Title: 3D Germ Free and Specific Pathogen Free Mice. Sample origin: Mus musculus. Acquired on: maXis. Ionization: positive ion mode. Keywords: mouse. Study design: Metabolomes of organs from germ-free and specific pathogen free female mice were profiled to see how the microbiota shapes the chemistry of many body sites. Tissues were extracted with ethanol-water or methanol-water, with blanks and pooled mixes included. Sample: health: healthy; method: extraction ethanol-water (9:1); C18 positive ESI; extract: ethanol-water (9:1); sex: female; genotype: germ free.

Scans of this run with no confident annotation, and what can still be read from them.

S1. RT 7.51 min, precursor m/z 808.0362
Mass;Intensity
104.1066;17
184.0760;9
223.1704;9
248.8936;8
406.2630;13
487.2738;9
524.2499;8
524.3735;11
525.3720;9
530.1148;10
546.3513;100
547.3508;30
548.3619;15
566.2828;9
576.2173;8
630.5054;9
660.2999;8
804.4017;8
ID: Low-mass fragments fit 104.1066 C5H14NO+. Often a marker: 104.1066 (choline); isomers are possible.

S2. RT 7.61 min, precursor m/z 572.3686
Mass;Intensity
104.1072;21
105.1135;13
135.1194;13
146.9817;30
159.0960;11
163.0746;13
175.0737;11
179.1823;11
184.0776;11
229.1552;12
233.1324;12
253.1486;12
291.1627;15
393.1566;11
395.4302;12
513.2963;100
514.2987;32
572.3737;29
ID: Tentatively the lipid LPC 20:1 (C28H56NO7P, [M+Na]+).
Peaks:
- m/z 572.3737 C28H56NNaO7P+ (precursor)
- m/z 513.2963 C25H47NaO7P+
- m/z 233.1324 C18H17+
- m/z 163.0746 C10H11O2+
- m/z 146.9817 C2H5NaO4P+
- m/z 104.1072 C5H14NO+

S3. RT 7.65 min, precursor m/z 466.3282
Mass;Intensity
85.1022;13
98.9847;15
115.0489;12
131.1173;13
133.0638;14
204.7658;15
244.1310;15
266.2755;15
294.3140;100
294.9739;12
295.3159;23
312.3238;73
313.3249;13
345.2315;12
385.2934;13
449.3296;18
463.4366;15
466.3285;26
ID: Composition C23H49NO6P+; not identified further.

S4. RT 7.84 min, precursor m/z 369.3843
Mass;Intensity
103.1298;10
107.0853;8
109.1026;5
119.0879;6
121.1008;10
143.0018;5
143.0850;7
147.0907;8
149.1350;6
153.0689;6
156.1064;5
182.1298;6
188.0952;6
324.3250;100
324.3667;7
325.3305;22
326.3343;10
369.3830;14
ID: Tentative composition C23H49N2O+.
Candidates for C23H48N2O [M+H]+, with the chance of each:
- Stearamidopropyl dimethylamine, CCCCCCCCCCCCCCCCCC(=O)NCCCN(C)C (0.23)
- N-[3-(dimethylamino)propyl]-16-methylheptadecanamide, CC(C)CCCCCCCCCCCCCCC(=O)NCCCN(C)C (0.05)
- none of these (0.72)
Peaks:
- m/z 369.3830 C23H49N2O+ (precursor)
- m/z 324.3250 C21H42NO+
- m/z 121.1008 C9H13+
- m/z 107.0853 C8H11+

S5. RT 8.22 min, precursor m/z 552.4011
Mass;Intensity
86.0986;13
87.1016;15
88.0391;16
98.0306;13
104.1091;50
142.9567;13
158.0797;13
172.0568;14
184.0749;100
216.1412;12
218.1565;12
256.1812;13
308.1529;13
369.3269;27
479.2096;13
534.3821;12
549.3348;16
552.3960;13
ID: Tentatively the lipid LPC 20:0 (C28H58NO7P, [M+H]+).

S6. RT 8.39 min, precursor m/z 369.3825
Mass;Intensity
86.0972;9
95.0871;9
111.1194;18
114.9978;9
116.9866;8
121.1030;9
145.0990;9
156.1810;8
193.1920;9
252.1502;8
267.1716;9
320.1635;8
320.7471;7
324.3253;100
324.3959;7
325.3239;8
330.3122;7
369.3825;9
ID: Tentative composition C23H49N2O+.
Candidates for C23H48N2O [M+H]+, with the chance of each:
- Stearamidopropyl dimethylamine, CCCCCCCCCCCCCCCCCC(=O)NCCCN(C)C (0.46)
- N-[3-(dimethylamino)propyl]-16-methylheptadecanamide, CC(C)CCCCCCCCCCCCCCC(=O)NCCCN(C)C (0.07)
- none of these (0.47)
Peaks:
- m/z 369.3825 C23H49N2O+ (precursor)
- m/z 324.3253 C21H42NO+
- m/z 86.0972 C5H12N+

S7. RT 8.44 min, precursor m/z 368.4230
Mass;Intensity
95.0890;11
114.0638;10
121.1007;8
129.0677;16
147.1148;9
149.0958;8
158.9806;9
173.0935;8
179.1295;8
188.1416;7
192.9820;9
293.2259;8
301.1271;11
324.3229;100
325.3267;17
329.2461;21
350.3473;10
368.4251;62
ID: Tentative composition C25H54N+. A better scan would help confirm this. Much of the strong signal is not assigned to this ion.

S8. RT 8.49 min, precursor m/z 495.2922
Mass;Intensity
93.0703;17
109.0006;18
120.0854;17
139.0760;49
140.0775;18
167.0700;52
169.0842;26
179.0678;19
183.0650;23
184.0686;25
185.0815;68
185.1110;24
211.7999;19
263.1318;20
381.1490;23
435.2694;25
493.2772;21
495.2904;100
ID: Tentative composition C25H44NaO8+.

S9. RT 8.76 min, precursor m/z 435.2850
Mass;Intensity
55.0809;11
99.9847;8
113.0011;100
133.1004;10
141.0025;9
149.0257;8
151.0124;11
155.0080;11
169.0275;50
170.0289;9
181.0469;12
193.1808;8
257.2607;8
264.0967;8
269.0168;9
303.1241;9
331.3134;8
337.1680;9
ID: Low-mass fragments fit 133.1004 C10H13+.

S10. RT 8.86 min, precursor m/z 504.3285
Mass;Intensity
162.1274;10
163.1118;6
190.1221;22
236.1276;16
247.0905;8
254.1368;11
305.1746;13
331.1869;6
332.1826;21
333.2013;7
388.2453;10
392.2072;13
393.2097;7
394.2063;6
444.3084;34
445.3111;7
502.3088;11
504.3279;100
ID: Losses from the precursor: C2H4O2 to 444.3084. Low-mass fragments fit 162.1274 C11H16N+.

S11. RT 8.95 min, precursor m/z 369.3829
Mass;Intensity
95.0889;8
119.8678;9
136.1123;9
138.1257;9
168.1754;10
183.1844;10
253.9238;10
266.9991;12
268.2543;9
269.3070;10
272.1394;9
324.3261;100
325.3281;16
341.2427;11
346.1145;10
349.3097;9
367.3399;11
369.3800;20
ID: Likely formula C23H48N2O ([M+H]+, ion C23H49N2O+).
Candidates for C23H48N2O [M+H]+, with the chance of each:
- Stearamidopropyl dimethylamine, CCCCCCCCCCCCCCCCCC(=O)NCCCN(C)C (0.41)
- N-[3-(dimethylamino)propyl]-16-methylheptadecanamide, CC(C)CCCCCCCCCCCCCCC(=O)NCCCN(C)C (0.11)
- none of these (0.48)
Peaks:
- m/z 369.3800 C23H49N2O+ (precursor)
- m/z 324.3261 C21H42NO+
- m/z 168.1754 C11H22N+
- m/z 136.1123 C9H14N+

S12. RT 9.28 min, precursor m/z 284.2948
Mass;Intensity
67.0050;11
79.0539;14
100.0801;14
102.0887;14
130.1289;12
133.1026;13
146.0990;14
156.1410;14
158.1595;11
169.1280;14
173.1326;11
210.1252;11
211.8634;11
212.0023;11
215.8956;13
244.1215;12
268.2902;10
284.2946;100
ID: Tentative composition C18H38NO+. Much of the strong signal is not assigned to this ion.

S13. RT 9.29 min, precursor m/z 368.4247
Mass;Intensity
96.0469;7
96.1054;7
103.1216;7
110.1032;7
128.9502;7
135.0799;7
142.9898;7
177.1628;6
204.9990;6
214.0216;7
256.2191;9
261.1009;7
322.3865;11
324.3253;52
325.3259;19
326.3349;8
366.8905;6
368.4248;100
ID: Tentative composition C25H54N+.

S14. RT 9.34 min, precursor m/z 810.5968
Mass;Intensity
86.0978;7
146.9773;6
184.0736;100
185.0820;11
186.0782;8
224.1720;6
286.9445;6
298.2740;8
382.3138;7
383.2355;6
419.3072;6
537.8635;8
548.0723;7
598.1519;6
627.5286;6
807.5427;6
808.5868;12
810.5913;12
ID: Likely the lipid PC 38:4 (C46H84NO8P, [M+H]+).
Peaks:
- m/z 810.5913 C46H85NO8P+ (precursor)
- m/z 298.2740 C18H36NO2+
- m/z 184.0736 C5H15NO4P+

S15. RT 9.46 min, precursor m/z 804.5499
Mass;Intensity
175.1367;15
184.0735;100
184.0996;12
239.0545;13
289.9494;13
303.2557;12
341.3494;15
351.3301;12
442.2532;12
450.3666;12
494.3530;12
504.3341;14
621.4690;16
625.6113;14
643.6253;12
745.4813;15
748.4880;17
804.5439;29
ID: Tentative composition C46H79NO8P+. A better scan would help confirm this.

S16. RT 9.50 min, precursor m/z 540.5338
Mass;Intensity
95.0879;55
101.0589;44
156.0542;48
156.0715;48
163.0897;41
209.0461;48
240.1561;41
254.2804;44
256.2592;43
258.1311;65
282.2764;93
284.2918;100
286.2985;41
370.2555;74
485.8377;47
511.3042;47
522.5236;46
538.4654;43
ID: Tentative composition C34H70NO3+. Much of the strong signal is not assigned to this ion.

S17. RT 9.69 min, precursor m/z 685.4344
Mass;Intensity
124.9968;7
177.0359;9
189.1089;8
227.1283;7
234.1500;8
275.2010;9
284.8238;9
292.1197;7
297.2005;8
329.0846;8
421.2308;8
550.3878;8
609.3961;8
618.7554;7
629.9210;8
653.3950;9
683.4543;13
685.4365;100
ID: Composition C42H63NaO4P+; not identified further. Another ion of the same compound would help confirm this.

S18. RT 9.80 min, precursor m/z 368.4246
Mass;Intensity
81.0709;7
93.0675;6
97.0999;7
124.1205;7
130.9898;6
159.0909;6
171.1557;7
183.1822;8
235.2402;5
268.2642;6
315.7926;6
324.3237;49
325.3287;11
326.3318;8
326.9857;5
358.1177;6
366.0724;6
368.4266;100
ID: Tentative composition C25H54N+.

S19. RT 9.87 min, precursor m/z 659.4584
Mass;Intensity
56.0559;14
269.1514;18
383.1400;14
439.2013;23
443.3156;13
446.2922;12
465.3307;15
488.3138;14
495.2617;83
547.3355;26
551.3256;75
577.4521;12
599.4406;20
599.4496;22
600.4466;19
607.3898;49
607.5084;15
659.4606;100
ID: Losses from the precursor: C2H4O2 to 599.4406.

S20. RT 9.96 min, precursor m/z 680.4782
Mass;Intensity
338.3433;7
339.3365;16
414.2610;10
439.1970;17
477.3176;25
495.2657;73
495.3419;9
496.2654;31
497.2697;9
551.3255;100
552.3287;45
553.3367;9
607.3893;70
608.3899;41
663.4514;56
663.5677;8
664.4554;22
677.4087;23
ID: Tentative composition C42H67NO4P+. Class: Organic phosphoric acids and derivatives.
Peaks:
- m/z 663.4514 C42H64O4P+
- m/z 608.3899 C37H55NO4P+
- m/z 607.3893 C38H56O4P+
- m/z 551.3255 C34H48O4P+
- m/z 495.2657 C30H40O4P+
- m/z 338.3433 C22H44NO+

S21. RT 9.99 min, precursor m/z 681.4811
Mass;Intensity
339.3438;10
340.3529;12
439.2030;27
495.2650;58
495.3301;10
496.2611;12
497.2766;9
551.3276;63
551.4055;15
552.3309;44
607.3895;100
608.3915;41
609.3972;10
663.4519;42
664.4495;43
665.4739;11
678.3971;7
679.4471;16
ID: Tentative composition C42H67NO4P+. What was isolated is the M+1 isotope of that ion.

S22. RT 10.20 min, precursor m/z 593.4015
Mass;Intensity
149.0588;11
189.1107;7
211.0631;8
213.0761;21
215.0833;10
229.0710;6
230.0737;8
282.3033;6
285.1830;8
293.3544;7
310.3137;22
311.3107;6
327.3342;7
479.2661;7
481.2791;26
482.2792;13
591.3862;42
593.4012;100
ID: Composition C32H58NaO8+; not identified further. A better scan would help confirm this.

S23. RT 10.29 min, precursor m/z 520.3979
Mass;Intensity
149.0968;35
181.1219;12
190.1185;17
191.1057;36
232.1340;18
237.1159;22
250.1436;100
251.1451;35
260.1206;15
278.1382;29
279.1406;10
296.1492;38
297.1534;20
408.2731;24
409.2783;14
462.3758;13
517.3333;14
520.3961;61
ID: Low-mass fragments fit 149.0968 C10H13O+.

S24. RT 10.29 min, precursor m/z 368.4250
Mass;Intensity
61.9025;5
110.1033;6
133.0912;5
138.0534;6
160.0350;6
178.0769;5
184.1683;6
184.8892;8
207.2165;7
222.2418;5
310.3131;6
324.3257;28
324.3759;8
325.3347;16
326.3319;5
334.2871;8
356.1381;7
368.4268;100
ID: Tentative composition C25H54N+.

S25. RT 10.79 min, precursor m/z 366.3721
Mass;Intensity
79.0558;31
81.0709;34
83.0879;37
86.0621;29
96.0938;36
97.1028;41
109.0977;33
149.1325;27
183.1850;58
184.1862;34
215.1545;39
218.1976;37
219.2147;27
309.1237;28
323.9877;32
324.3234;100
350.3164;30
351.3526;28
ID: Tentative composition C24H48NO+. A better scan would help confirm this. Much of the strong signal is not assigned to this ion.
